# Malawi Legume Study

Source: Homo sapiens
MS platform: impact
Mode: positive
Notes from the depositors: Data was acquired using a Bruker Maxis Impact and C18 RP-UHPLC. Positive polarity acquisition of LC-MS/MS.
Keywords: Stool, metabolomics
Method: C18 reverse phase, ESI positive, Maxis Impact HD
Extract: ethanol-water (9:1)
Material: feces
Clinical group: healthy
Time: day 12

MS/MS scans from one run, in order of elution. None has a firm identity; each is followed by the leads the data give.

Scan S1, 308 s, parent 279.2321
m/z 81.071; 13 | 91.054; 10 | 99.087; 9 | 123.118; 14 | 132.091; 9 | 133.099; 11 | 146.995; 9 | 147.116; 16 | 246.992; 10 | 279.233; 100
Composition C18H31O2+; not identified further.

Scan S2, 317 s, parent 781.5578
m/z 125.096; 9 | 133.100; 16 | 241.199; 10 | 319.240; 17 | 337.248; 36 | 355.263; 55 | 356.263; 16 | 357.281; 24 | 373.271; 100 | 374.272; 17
Tentative composition C48H77O8+.

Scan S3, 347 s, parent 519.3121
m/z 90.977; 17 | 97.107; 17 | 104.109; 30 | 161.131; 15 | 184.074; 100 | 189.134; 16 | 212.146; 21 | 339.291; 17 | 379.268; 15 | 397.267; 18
Formula: undetermined. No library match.

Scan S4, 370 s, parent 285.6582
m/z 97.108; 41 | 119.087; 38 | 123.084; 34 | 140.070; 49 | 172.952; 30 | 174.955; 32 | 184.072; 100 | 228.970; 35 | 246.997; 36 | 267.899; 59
Formula: undetermined. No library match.

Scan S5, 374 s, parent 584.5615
m/z 86.097; 7 | 104.108; 15 | 113.123; 7 | 136.079; 10 | 191.122; 8 | 198.060; 7 | 242.285; 100 C16H36N+ | 243.289; 44 | 285.162; 11 | 530.323; 8
Tentative composition C36H74NO4+. Confidence 0.84.

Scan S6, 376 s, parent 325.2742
m/z 95.085; 9 C7H11+ | 99.078; 12 | 139.112; 6 C9H15O+ | 147.117; 9 C11H15+ | 163.148; 6 C12H19+ | 165.127; 6 C11H17O+ | 261.223; 11 C18H29O+ loss of C2H8O2 | 279.231; 100 C18H31O2+ loss of C2H6O | 280.233; 14 | 325.275; 36 C20H37O3+ (precursor)
Tentatively the lipid FA 18:2;O ethyl ester (C20H36O3, [M+H]+). Confidence 0.54.

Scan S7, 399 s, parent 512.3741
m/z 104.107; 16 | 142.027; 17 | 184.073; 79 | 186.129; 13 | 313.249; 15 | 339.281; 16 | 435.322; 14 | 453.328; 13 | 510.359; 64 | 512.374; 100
By mass alone: 104.107 C5H14NO+. Formula: undetermined. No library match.

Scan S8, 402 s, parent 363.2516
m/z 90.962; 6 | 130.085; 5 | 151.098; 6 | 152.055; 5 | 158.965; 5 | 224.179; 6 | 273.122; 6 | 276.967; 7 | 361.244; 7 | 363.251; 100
Tentative composition C20H36NaO4+. This ion alone may not settle the call.

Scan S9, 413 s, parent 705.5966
m/z 133.029; 8 C8H5O2+ | 162.124; 6 | 184.073; 100 C5H15NO4P+ | 343.229; 5 | 405.114; 9 | 566.564; 16 | 567.557; 9 | 643.999; 7 | 703.576; 11 | 705.591; 20 C39H82N2O6P+ (precursor)
Tentatively the lipid SM 34:0;O2 (C39H81N2O6P, [M+H]+). A better scan would help confirm this. Confidence 0.64.

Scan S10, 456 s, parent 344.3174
m/z 83.084; 9 C6H11+ | 95.088; 10 | 109.110; 13 | 111.110; 11 | 123.118; 10 | 141.127; 17 C9H17O+ | 299.226; 10 | 299.258; 100 C18H35O3+ loss of C2H7N | 300.262; 30 | 327.296; 19
Tentative composition C20H42NO3+. Confidence 0.87.

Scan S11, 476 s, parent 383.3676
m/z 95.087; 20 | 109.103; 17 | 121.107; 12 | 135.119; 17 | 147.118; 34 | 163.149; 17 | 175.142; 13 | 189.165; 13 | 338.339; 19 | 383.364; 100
Tentative composition C28H47+.

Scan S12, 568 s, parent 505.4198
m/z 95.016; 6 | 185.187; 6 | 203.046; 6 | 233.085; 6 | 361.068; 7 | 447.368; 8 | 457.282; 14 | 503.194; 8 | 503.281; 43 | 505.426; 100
Tentative composition C30H58NaO4+. This ion alone may not settle the call.

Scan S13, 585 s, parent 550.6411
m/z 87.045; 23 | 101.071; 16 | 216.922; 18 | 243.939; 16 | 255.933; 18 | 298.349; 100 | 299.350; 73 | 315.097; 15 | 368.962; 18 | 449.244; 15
By mass alone: 101.071 C4H9N2O+, 87.045 C4H7O2+. Formula: undetermined. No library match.

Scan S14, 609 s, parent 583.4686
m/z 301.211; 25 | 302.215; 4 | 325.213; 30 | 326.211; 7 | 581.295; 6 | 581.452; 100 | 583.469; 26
Candidate ion formulas, none certain: C33H63N2O6+ 0.09. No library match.
